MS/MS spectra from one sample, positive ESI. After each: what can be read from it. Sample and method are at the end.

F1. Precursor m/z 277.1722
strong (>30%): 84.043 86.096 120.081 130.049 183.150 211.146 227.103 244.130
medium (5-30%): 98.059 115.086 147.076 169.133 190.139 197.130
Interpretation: Low-mass fragments fit 120.081 C8H10N+, 86.096 C5H12N+. Possible markers: 120.081 (phenylalanine immonium), 86.096 (leucine or isoleucine immonium). Formula: undetermined. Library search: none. It comes off at 2.3 min.

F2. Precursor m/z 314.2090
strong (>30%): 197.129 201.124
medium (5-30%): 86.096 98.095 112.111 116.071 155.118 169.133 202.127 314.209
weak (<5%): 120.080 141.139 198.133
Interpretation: Composition C15H28N3O4+; not identified further. Class: Carboxylic acids and derivatives. This scan alone may not settle the call. It comes off at 2.3 min.
Assigned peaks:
314.209 C15H28N3O4+ precursor
201.124 C9H17N2O3+ (loss of C6H11NO)
197.129 C10H17N2O2+ (loss of C5H11NO2)
169.133 C9H17N2O+ (loss of C6H11NO3)
155.118 C8H15N2O+ (loss of C7H13NO3)
116.071 C5H10NO2+ (loss of C10H18N2O2)
112.111 C7H14N+
98.095 C6H12N+
86.096 C5H12N+

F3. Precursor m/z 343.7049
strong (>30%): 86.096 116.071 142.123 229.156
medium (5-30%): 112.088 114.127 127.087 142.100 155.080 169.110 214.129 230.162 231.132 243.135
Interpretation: Low-mass fragments fit 116.071 C5H10NO2+, 114.127 C7H16N+, 86.096 C5H12N+. Possible markers: 86.096 (leucine or isoleucine immonium). Formula: undetermined. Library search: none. It comes off at 2.5 min.

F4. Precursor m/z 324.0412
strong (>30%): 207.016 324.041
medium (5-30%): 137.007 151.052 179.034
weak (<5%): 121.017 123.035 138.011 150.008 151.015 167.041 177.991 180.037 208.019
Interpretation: Formula: undetermined. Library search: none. It comes off at 3.0 min.

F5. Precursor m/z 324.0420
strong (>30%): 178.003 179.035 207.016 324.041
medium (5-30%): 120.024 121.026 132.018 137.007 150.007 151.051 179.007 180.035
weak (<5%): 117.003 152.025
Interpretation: Probably not a sample metabolite as such: calcium adduct ion, CaC15H12N2O4+. It comes off at 3.0 min.

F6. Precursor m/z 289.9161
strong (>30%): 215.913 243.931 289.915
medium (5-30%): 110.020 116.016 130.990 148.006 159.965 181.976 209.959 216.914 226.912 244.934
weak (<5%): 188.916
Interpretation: Likely inorganic or metal-containing ion. It comes off at 3.1 min.

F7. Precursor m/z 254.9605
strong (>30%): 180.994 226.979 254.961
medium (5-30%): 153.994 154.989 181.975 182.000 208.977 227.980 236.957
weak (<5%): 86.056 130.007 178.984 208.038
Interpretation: Likely inorganic or metal-containing ion. It comes off at 3.2 min.

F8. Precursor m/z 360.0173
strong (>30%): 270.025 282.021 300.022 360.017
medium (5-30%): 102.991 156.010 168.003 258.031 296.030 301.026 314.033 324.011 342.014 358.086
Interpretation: Formula: undetermined. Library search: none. It comes off at 3.2 min.

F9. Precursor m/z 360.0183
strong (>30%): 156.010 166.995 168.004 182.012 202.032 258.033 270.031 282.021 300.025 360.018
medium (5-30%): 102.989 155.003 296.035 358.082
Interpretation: Ranked ion formulas (unconfirmed): C16H10NO7S+, score 0.42. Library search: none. It comes off at 3.2 min.

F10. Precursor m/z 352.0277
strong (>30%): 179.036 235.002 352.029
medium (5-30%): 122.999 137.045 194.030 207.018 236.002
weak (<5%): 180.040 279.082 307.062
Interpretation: Ranked ion formulas (unconfirmed): C10H14N3O7S2+, score 0.13. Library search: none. It comes off at 3.2 min.

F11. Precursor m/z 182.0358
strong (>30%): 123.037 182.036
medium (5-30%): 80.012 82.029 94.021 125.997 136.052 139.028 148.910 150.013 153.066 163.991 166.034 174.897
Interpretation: Neutral losses: HNCO to 139.028. Low-mass fragments fit 82.029 C4H4NO+. Formula: undetermined. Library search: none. It comes off at 3.3 min.

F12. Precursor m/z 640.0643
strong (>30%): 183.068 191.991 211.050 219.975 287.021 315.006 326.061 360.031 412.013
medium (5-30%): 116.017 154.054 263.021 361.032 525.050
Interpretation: Ranked ion formulas (unconfirmed): C22H26NO17S2+, score 0.37. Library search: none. It comes off at 3.3 min.

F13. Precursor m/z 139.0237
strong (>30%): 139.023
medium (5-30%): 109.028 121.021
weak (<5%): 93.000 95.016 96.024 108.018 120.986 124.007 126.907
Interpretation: Tentative composition C4H3N4O2+. This scan alone may not settle the call. It comes off at 3.3 min.

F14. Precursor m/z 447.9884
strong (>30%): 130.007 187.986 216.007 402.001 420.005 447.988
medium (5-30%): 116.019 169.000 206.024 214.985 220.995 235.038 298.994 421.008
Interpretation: Likely metal adduct ion. It comes off at 3.3 min.

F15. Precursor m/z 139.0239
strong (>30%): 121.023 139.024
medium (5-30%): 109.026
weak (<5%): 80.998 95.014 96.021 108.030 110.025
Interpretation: Tentative composition C4H3N4O2+. This scan alone may not settle the call. It comes off at 3.3 min.

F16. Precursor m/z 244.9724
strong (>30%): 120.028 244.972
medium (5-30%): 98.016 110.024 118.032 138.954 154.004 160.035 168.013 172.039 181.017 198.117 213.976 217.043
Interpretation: Formula: undetermined. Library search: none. It comes off at 3.5 min.

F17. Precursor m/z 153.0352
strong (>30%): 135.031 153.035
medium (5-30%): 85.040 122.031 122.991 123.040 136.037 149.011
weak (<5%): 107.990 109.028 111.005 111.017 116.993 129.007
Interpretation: Formula: undetermined. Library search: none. It comes off at 3.6 min.

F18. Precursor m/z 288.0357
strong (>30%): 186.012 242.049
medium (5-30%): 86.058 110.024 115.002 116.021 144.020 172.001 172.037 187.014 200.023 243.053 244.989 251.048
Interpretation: Low-mass fragments fit 115.002 C4H3O4+, 86.058 C4H8NO+. Formula: undetermined. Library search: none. It comes off at 3.6 min.

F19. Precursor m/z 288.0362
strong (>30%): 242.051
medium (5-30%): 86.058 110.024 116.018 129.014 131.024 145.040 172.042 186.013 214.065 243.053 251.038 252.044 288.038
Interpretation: Low-mass fragments fit 110.024 C5H4NO2+, 86.058 C4H8NO+. Formula: undetermined. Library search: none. It comes off at 3.6 min.

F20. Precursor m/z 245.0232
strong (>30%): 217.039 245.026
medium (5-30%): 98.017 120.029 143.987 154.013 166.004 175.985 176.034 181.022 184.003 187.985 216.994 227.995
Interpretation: Neutral losses: NH3 to 227.995. Formula: undetermined. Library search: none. It comes off at 3.6 min.

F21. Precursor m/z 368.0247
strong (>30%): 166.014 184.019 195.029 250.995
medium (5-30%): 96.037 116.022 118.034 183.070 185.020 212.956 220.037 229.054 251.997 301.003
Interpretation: Formula: undetermined. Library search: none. It comes off at 3.7 min.

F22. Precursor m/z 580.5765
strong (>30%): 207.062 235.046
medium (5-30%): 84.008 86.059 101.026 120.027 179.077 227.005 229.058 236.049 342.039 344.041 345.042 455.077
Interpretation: Low-mass fragments fit 86.059 C4H8NO+, 84.008 C3H2NO2+. Formula: undetermined. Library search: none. It comes off at 3.7 min.

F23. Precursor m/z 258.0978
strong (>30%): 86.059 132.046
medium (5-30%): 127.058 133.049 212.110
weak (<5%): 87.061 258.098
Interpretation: Low-mass fragments fit 86.059 C4H8NO+. Ranked ion formulas (unconfirmed): C12H20NOS2+, score 0.19. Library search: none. It comes off at 3.7 min.

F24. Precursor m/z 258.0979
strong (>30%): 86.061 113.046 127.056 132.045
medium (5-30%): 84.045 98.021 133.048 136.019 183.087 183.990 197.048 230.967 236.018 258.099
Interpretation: Low-mass fragments fit 86.061 C4H8NO+, 84.045 C4H6NO+. Possible markers: 84.045 (glutamate or glutamine fragment). Formula: undetermined. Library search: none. It comes off at 3.8 min.

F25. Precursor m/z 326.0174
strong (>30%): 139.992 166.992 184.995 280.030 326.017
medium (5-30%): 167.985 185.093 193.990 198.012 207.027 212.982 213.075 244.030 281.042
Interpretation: Probably not a sample metabolite as such: calcium adduct ion, CaC11H12NO8+. It comes off at 4.0 min.

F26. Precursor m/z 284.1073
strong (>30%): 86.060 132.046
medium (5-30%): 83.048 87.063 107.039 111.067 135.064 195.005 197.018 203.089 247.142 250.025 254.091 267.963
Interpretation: Low-mass fragments fit 86.060 C4H8NO+. Ranked ion formulas (unconfirmed): C12H18N3O3S+, score 0.13. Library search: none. It comes off at 4.1 min.

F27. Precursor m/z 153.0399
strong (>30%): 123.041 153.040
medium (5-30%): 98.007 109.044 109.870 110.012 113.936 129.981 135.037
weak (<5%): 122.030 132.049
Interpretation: Tentative composition C5H5N4O2+. This scan alone may not settle the call. It comes off at 4.1 min.

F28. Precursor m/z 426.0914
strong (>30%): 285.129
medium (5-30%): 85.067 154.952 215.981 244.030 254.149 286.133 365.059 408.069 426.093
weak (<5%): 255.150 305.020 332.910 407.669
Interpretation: Ranked ion formulas (unconfirmed): C13H21N3O11P+, score 0.10. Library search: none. It comes off at 4.1 min.

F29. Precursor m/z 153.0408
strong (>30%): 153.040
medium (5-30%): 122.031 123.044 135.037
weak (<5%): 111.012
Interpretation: C5H5N4O2+; most likely C5H4N4O2 as [M+H]+. No structure assigned. It comes off at 4.1 min.

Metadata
Organism listed for the study: Escherichia coli
Mass spectrometer: maXis 4G
Preparation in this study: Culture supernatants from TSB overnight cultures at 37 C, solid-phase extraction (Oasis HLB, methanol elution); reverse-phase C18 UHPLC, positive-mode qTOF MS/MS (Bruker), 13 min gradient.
Medium: tryptic soy broth
Extract: solid-phase extraction, methanol eluate
Material: culture supernatant
Dataset: AMG Bloom Attack
Keywords: bacteria, cultures, bloom
